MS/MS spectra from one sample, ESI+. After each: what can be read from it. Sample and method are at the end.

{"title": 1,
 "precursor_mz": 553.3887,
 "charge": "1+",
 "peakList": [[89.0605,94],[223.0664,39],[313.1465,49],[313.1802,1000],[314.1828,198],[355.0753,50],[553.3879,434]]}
Best ion formula, uncertain: C30H58NaO5S+. Eluted at 6.7 min.
Structure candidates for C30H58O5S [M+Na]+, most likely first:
Didodecyl 3,3'-sulphinylbispropionate, CCCCCCCCCCCCOC(=O)CC[S+]([O-])CCC(=O)OCCCCCCCCCCCC (0.37)
not listed (0.63)
Assigned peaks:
313.1802 C15H30NaO3S+
553.3879 C30H58NaO5S+ (precursor)

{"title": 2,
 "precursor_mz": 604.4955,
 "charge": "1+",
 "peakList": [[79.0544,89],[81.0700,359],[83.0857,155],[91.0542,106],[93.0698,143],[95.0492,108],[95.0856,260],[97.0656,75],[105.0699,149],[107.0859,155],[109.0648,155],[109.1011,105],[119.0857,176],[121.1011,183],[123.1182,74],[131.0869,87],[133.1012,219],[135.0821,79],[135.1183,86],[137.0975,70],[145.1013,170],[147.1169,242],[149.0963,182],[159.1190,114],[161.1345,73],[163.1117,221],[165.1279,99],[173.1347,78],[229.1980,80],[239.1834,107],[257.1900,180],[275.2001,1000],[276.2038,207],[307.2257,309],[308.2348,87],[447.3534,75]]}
Best ion formula, uncertain: C37H66NO5+. This scan alone may not settle the call. Eluted at 6.7 min.
Assigned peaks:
79.0544 C6H7+
81.0700 C6H9+
83.0857 C6H11+
91.0542 C7H7+
93.0698 C7H9+
95.0492 C6H7O+
95.0856 C7H11+
97.0656 C6H9O+
105.0699 C8H9+
107.0859 C8H11+
109.0648 C7H9O+
109.1011 C8H13+
119.0857 C9H11+
133.1012 C10H13+
145.1013 C11H13+
147.1169 C11H15+
149.0963 C10H13O+
163.1117 C11H15O+
165.1279 C11H17O+
257.1900 C18H25O+
275.2001 C18H27O2+
307.2257 C19H31O3+

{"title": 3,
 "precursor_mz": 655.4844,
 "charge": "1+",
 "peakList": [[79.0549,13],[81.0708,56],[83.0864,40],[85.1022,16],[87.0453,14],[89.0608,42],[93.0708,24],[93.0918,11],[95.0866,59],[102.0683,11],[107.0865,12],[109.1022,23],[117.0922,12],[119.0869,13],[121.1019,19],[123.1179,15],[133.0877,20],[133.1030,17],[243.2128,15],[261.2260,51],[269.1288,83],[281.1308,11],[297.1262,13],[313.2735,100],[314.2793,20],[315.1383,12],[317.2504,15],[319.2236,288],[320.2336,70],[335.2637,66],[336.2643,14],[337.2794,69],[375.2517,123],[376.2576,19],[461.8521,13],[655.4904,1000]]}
Small ions: 95.0866 C7H11+, 93.0708 C7H9+, 85.1022 C6H13+, 83.0864 C6H11+, 81.0708 C6H9+. Formula: undetermined. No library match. Eluted at 6.7 min.

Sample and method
Sample origin: Zea mays
Acquired on: Q-Exactive
Preparation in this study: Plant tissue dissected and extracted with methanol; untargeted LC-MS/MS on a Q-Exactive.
Sample metadata: extract: methanol; material: corn plant tissue; treatment: untreated control
Study: Corn-Bacillus Interaction V
Tags: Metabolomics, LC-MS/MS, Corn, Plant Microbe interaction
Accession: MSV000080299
